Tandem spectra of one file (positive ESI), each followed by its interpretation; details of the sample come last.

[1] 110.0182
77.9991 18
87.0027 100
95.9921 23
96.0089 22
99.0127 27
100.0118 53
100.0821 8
Probably not a sample metabolite as such: magnesium adduct ion, MgC2H7O2Na+. Estimated probability 0.81. Retention time: 872 s.

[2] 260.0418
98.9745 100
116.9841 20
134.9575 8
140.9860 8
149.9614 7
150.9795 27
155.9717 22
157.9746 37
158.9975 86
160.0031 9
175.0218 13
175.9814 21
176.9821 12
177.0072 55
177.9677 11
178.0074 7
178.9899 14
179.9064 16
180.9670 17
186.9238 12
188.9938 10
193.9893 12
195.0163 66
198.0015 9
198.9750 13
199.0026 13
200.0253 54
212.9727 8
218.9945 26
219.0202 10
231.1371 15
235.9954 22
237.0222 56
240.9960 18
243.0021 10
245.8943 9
Probably not a sample metabolite as such: calcium adduct ion, CaC8H14NO6+. A better scan would help confirm this. Estimated probability 0.92. Retention time: 874 s.

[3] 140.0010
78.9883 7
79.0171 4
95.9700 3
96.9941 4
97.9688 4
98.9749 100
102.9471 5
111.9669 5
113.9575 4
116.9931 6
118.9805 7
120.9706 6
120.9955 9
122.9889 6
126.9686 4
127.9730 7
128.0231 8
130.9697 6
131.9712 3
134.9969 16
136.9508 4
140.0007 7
Reads as inorganic or metal-containing ion. Estimated probability 0.80. Retention time: 875 s.

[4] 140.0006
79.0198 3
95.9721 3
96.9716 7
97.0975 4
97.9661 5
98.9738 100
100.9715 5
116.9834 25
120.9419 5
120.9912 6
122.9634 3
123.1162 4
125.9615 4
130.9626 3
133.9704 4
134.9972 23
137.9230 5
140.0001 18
Reads as inorganic or metal-containing ion. Estimated probability 0.80. Retention time: 876 s.

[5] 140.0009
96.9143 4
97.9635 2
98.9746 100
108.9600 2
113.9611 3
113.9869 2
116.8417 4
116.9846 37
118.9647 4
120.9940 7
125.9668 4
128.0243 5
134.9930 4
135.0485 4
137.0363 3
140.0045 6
Reads as inorganic or metal-containing ion. Estimated probability 0.80. Retention time: 877 s.

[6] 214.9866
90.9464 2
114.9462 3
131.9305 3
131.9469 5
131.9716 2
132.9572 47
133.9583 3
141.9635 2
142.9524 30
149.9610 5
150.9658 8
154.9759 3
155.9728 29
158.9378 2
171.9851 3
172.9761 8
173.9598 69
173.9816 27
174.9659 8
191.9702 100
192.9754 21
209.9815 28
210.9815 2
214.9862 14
Reads as inorganic or metal-containing ion. Estimated probability 0.80. Retention time: 879 s.

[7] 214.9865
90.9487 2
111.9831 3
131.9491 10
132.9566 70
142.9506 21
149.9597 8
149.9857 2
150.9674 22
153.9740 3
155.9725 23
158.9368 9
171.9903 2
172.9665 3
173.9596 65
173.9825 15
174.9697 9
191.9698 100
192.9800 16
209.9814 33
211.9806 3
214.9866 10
Reads as inorganic or metal-containing ion. Estimated probability 0.80. Retention time: 880 s.

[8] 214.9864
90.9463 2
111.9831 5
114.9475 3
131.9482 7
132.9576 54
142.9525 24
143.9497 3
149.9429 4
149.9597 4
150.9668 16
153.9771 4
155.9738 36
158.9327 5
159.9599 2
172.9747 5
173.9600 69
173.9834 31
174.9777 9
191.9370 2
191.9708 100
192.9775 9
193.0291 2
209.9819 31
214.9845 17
Reads as inorganic or metal-containing ion. Estimated probability 0.80. Retention time: 881 s.

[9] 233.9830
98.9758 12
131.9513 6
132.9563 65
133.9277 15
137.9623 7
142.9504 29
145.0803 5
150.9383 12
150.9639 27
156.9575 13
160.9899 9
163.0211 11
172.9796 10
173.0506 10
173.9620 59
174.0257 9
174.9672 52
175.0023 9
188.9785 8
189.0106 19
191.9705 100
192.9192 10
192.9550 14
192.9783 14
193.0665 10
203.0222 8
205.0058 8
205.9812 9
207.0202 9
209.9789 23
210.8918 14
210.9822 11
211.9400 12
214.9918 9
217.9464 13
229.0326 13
Ion formula probably C7H6Cl2N3O2+. A better scan would help confirm this. Retention time: 885 s.

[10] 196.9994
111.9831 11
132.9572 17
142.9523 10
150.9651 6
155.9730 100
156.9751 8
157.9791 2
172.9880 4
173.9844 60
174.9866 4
Reads as inorganic or metal-containing ion. Estimated probability 0.80. Retention time: 892 s.

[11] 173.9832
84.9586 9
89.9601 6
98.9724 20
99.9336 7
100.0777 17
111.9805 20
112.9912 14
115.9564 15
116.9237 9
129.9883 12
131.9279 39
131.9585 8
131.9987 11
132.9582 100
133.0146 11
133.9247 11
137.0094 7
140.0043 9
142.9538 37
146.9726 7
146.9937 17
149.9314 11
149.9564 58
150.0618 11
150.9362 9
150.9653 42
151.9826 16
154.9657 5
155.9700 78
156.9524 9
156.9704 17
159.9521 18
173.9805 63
Reads as inorganic or metal-containing ion. A better scan would help confirm this. Estimated probability 0.78. Retention time: 894 s.

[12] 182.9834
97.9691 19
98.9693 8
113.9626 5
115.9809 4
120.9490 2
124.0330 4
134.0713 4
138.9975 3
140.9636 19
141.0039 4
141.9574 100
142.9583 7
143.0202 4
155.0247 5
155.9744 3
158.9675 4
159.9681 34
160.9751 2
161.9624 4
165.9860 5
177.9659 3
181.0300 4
Reads as inorganic or metal-containing ion. Estimated probability 0.80. Retention time: 894 s.

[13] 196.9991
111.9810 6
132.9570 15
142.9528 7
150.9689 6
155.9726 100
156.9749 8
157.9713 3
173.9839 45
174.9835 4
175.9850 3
Reads as inorganic or metal-containing ion. Estimated probability 0.80. Retention time: 895 s.

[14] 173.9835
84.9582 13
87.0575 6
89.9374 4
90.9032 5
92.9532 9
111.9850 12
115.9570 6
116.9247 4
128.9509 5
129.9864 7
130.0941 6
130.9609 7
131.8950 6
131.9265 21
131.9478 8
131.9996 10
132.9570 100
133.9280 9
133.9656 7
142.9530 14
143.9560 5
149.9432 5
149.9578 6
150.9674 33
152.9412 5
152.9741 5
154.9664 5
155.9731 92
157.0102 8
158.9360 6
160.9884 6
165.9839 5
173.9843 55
Reads as inorganic or metal-containing ion. Estimated probability 0.80. Retention time: 895 s.

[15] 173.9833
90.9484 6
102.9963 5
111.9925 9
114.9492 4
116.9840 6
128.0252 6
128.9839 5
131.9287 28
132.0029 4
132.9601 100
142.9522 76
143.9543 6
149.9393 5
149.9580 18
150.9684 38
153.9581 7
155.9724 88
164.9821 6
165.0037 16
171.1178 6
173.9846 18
Reads as inorganic or metal-containing ion. Estimated probability 0.80. Retention time: 896 s.

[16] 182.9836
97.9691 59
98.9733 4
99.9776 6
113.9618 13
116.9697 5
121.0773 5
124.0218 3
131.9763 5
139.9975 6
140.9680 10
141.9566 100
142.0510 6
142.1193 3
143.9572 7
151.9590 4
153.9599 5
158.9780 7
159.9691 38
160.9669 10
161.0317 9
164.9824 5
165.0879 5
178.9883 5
Reads as inorganic or metal-containing ion. Estimated probability 0.80. Retention time: 896 s.

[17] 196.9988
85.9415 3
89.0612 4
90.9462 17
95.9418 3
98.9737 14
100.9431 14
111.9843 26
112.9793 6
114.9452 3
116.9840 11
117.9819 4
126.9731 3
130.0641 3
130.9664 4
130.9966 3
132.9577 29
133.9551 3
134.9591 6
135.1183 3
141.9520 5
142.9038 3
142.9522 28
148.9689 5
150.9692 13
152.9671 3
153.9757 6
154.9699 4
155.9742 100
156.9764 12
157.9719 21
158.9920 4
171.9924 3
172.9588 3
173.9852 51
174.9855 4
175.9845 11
Reads as inorganic or metal-containing ion. Estimated probability 0.80. Retention time: 898 s.

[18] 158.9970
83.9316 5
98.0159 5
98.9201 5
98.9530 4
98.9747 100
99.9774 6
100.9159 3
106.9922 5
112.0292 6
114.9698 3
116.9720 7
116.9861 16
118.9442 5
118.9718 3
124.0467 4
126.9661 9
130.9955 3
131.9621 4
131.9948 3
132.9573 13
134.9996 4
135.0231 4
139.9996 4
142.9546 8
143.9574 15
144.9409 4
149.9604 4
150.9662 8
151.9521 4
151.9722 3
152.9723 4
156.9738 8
Neutral losses: C2H2O to 116.9861, C2H4O2 to 98.9747. Retention time: 899 s.

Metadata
Organism: Mus musculus
Mass spectrometer: Bruker impact HD (Q-TOF)
Study design: Maternal and fetal metabolites of pregnant mice at embryonic day 16.5 were profiled by LC-MS.
Sample metadata: time: embryonic day 16.5
Title: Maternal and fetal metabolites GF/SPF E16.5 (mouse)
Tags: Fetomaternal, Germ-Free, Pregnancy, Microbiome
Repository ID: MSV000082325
